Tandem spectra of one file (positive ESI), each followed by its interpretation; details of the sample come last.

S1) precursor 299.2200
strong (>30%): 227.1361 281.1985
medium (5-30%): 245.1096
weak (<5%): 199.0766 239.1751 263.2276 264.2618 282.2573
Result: Composition C17H31O4+; not identified further. A better scan would help confirm this. Much of the strong signal is not assigned to this ion. It comes off at 1093 s.

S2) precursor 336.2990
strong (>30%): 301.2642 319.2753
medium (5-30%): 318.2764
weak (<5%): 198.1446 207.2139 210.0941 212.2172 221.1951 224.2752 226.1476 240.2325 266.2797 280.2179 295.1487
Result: Tentative composition C20H38N3O+. A better scan would help confirm this. It comes off at 1166 s.

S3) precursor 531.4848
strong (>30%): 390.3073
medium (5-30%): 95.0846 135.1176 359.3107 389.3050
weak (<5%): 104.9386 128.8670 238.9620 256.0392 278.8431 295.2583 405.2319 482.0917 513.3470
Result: Tentative composition C34H63N2O2+. A better scan would help confirm this. Much of the strong signal is not assigned to this ion. It comes off at 1183 s.

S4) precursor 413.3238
strong (>30%): 205.1945 [C15H25+] 223.2047 [C15H27O+] 269.2100 [C16H29O3+] 287.2205 [C16H31O4+]
medium (5-30%): 95.0850 [C7H11+] 109.1007 [C8H13+] 116.0698 158.0915 175.1186 251.1996 [C16H27O2+] 323.2567 [C20H35O3+ (C4H10O2 lost)] 341.2674 [C20H37O4+ (C4H8O lost)] 354.2968 396.3219
Result: Tentative composition C24H45O5+. (p = 0.81). It comes off at 1048 s.

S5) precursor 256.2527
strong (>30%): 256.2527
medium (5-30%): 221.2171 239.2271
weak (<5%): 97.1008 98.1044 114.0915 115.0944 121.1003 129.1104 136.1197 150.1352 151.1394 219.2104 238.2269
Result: Mass differences fit NH3 to 239.2271, H2O + NH3 to 221.2171. It comes off at 1188 s.

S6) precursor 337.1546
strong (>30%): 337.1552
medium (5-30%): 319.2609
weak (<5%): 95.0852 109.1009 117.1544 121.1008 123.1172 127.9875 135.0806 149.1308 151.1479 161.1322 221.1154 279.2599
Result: Low-mass fragments fit 161.1322 C12H17+, 151.1479 C11H19+, 135.0806 C9H11O+, 123.1172 C9H15+, 121.1008 C9H13+, 109.1009 C8H13+, 95.0852 C7H11+. It comes off at 1035 s.

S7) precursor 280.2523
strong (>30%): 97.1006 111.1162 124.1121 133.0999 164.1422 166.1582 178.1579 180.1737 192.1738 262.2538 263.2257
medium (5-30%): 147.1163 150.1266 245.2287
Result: Unassigned. It comes off at 1168 s.

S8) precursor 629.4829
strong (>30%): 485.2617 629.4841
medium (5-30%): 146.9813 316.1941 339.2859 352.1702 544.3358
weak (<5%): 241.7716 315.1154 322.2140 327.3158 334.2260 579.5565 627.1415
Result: Tentative composition C36H66N2NaO5+. Another ion of the same compound would help confirm this. It comes off at 1131 s.

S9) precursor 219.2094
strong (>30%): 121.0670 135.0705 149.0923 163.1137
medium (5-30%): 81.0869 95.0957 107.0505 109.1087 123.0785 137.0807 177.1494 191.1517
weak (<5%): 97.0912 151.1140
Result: Composition C16H27+; not identified further. A better scan would help confirm this. Much of the strong signal is not assigned to this ion. It comes off at 1185 s.

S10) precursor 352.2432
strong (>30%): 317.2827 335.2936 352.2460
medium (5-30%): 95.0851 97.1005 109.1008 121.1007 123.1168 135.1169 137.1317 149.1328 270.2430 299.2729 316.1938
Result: Low-mass fragments fit 137.1317 C10H17+, 135.1169 C10H15+, 123.1168 C9H15+, 121.1007 C9H13+, 109.1008 C8H13+, 97.1005 C7H13+, 95.0851 C7H11+. It comes off at 1161 s.

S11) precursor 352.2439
strong (>30%): 194.1141 [C9H17NNaO2+] 210.1093 [C9H17NNaO3+] 211.1134 334.2332 [C18H33NNaO3+ (H2O lost)] 335.2923 352.2441 [C18H35NNaO4+ (precursor)]
medium (5-30%): 95.0851 [C7H11+] 109.1004 [C8H13+] 128.9535 130.0854 [C6H12NO2+] 192.0981 [C9H15NNaO2+] 212.1135 270.2409 [C16H32NO2+ (C2H3NaO2 lost)] 317.2822
Result: Tentative composition C18H35NNaO4+. A better scan would help confirm this. (p = 0.77). It comes off at 1093 s.

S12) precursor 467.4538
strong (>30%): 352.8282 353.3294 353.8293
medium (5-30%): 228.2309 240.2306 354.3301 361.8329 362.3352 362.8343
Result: Tentative composition C29H59N2O2+. It comes off at 1138 s.

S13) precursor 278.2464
strong (>30%): 260.2000 278.2472 [C18H32NO+ (precursor)]
medium (5-30%): 95.0851 [C7H11+] 99.0799 [C6H11O+] 109.1007 [C8H13+] 123.1165 [C9H15+] 127.1113 [C8H15O+] 141.1270 [C9H17O+] 243.2103 [C18H27+ (H2O + NH3 lost)] 260.2365 [C18H30N+ (H2O lost)] 261.2216 [C18H29O+ (NH3 lost)]
weak (<5%): 113.0957 [C7H13O+] 138.1275 [C9H16N+] 176.1428 [C12H18N+]
Result: Composition C18H32NO+; not identified further. (p = 0.97). It comes off at 1036 s.

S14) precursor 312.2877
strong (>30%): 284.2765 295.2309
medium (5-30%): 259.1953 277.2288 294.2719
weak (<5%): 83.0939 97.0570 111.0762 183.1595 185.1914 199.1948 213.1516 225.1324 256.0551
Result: Tentative composition C19H38NO2+. Much of the strong signal is not assigned to this ion. It comes off at 1064 s.

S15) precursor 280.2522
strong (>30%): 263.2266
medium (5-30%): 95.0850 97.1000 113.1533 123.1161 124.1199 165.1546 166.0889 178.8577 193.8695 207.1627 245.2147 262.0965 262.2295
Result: Mass differences fit NH3 to 263.2266. It comes off at 1107 s.

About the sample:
Organism: Homo sapiens
Acquired on: LTQ Orbitrap Velos
Sample metadata: treatment: MERS-CoV delta16 mutant infection; method: lipidomics, positive mode; time: 24 hours; material: Calu-3 2B4 cells
Project: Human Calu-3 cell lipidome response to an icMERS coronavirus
